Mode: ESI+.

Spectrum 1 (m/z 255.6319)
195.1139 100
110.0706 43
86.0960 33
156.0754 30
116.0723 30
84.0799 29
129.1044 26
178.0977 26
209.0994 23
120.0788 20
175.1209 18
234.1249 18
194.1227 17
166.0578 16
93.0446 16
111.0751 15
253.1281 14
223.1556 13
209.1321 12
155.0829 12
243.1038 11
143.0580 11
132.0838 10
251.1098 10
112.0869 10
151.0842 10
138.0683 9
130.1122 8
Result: Formula: undetermined. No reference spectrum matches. Retention 71 s.

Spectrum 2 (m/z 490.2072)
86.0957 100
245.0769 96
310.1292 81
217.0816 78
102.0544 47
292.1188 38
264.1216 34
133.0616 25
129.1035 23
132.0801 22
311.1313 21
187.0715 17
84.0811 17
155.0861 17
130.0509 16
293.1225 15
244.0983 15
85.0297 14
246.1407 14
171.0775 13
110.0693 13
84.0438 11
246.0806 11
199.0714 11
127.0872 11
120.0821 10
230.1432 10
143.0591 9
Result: By mass alone: 155.0861 C12H11+, 132.0801 C9H10N+, 127.0872 C6H11N2O+, 102.0544 C4H8NO2+, 86.0957 C5H12N+, 84.0811 C5H10N+, 84.0438 C4H6NO+. Formula: undetermined. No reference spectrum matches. Retention 72 s.

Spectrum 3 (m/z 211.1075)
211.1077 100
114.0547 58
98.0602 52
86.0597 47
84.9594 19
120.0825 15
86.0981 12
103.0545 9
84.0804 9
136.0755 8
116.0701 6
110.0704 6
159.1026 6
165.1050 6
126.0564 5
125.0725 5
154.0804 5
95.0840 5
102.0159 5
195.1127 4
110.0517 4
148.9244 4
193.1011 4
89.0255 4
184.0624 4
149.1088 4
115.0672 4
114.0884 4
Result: Tentatively Cyclic-Pro-hyp, O=C1C2CC(O)CN2C(=O)C2CCCN12 or a related isomer (C10H14N2O3, [M+H]+). Likely class: Carboxylic acids and derivatives. Estimated probability 0.59. Retention 72 s.
Fragment ions: 211.1077 = C10H15N2O3+ (precursor); 136.0755 = C8H10NO+ (loss of C2H5NO2); 116.0701 = C5H10NO2+ (loss of C5H5NO); 114.0547 = C5H8NO2+ (loss of C5H7NO); 103.0545 = C8H7+ (loss of C2H8N2O3); 98.0602 = C5H8NO+ (loss of C5H7NO2); 86.0597 = C4H8NO+ (loss of C6H7NO2); 84.0804 = C5H10N+ (loss of C5H5NO3)
Possible structures for C10H14N2O3 [M+H]+ (probability): Cyclic-Pro-hyp, O=C1C2CC(O)CN2C(=O)C2CCCN12, p=59%; something else, p=41%

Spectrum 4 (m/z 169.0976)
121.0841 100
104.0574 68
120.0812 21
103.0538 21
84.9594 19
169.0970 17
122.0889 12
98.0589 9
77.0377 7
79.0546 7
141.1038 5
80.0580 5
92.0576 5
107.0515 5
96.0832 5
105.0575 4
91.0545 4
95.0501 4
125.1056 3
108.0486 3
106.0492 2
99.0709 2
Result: Tentative composition C8H13N2O2+. Much of the strong signal is not assigned to this ion. Retention 73 s.

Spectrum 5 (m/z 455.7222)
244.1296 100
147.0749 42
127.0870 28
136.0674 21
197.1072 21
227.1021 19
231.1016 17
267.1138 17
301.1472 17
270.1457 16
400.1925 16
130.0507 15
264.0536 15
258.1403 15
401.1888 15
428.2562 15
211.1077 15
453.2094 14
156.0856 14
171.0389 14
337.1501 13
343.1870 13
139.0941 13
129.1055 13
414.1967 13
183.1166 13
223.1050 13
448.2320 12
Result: By mass alone: 130.0507 C5H8NO3+, 127.0870 C6H11N2O+. Formula: undetermined. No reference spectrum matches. Retention 73 s.

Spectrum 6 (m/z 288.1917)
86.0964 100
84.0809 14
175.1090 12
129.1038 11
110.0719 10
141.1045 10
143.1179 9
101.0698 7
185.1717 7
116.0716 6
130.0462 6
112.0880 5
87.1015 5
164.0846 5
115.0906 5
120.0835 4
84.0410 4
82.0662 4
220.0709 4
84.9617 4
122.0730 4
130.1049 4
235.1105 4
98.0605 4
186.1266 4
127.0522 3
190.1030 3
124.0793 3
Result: C13H26N3O4+; most likely C13H25N3O4 as [M+H]+. No structure assigned. Estimated probability 0.74. Retention 75 s.
Fragment ions: 143.1179 = C7H15N2O+ (loss of C6H11NO3); 116.0716 = C5H10NO2+ (loss of C8H16N2O2); 110.0719 = C5H8N3+ (loss of C8H18O4); 86.0964 = C5H12N+; 84.0809 = C5H10N+
Possible structures for C13H25N3O4 [M+H]+ (probability): Leu-Gly-Val, CC(C)CC(N)C(=O)NCC(=O)NC(C(=O)O)C(C)C, p=8%; Gly-Ile-Val, CCC(C)C(NC(=O)CN)C(=O)NC(C(=O)O)C(C)C, p=7%; Ile-Gly-Val, CCC(C)C(N)C(=O)NCC(=O)NC(C(=O)O)C(C)C, p=5%; something else, p=80%

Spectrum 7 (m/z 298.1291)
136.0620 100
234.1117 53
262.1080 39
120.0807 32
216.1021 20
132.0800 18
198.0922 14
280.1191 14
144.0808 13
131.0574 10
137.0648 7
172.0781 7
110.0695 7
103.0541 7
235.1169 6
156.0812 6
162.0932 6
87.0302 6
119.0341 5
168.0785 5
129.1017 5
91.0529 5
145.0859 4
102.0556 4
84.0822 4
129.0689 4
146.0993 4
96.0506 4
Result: C14H20NO6+; most likely C14H19NO6 as [M+H]+. No structure assigned. Estimated probability 0.88. Retention 76 s.
Fragment ions: 280.1191 = C14H18NO5+ (loss of H2O); 262.1080 = C14H16NO4+ (loss of 2 H2O); 234.1117 = C13H16NO3+ (loss of CH2O2 + H2O); 216.1021 = C13H14NO2+ (loss of CH6O4); 198.0922 = C13H12NO+ (loss of CH8O5); 156.0812 = C11H10N+ (loss of C3H10O6); 144.0808 = C10H10N+ (loss of C4H10O6); 132.0800 = C9H10N+ (loss of C5H10O6); 129.0689 = C10H9+ (loss of C4H11NO6); 120.0807 = C8H10N+ (loss of C6H10O6); 119.0341 = C4H7O4+ (loss of C10H13NO2); 103.0541 = C8H7+ (loss of C6H13NO6); 102.0556 = C4H8NO2+ (loss of C10H12O4)
Possible structures for C14H19NO6 [M+H]+ (probability): O=C(O)C(Cc1ccccc1)NCC1(O)OCC(O)C1O, p=38%; O=CC(O)C(O)C(O)CNC(Cc1ccccc1)C(=O)O (in silico), p=3%; something else, p=59%

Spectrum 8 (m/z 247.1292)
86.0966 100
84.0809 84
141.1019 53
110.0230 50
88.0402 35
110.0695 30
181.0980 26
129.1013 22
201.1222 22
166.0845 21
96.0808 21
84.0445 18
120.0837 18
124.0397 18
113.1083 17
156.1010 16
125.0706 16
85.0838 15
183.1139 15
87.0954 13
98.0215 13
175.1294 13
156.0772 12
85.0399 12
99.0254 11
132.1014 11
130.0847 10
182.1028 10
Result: Likely aspartylleucine, CC(C)CC(NC(=O)C(N)CC(=O)O)C(=O)O or a close isomer (C10H18N2O5, [M+H]+). Likely class: Carboxylic acids and derivatives. Estimated probability 0.78. Retention 76 s.
Fragment ions: 201.1222 = C9H17N2O3+ (loss of CH2O2); 181.0980 = C9H13N2O2+ (loss of CH6O3); 156.1010 = C8H14NO2+ (loss of C2H5NO3); 141.1019 = C7H13N2O+ (loss of C3H6O4); 132.1014 = C6H14NO2+ (loss of C4H5NO3); 129.1013 = C6H13N2O+ (loss of C4H6O4); 125.0706 = C6H9N2O+ (loss of C4H10O4); 124.0397 = C6H6NO2+ (loss of C4H13NO3); 113.1083 = C6H13N2+ (loss of C4H6O5); 110.0230 = C5H4NO2+ (loss of C5H15NO3); 96.0808 = C6H10N+ (loss of C4H9NO5); 88.0402 = C3H6NO2+ (loss of C7H13NO3); 86.0966 = C5H12N+ (loss of C5H7NO5); 85.0399 = C3H5N2O+ (loss of C7H14O4); 84.0809 = C5H10N+ (loss of C5H9NO5); 84.0445 = C4H6NO+ (loss of C6H13NO4)
Possible structures for C10H18N2O5 [M+H]+ (probability): aspartylleucine, CC(C)CC(NC(=O)C(N)CC(=O)O)C(=O)O, p=36%; Asp-Ile, CCC(C)C(NC(=O)C(N)CC(=O)O)C(=O)O, p=4%; something else, p=60%

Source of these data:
Organism: Gardnerella vaginalis
Instrument: maXis
Study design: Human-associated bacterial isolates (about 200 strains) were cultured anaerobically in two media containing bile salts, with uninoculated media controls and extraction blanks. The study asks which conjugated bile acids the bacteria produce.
Run details: method: polar C18 reverse phase, positive ESI, maXis Q-ToF; material: bacterial culture; extract: methanol; strain: Gardnerella vaginalis JCP8017A; medium: reinforced clostridial medium with bile salts; time: 72 h anaerobic incubation
Project: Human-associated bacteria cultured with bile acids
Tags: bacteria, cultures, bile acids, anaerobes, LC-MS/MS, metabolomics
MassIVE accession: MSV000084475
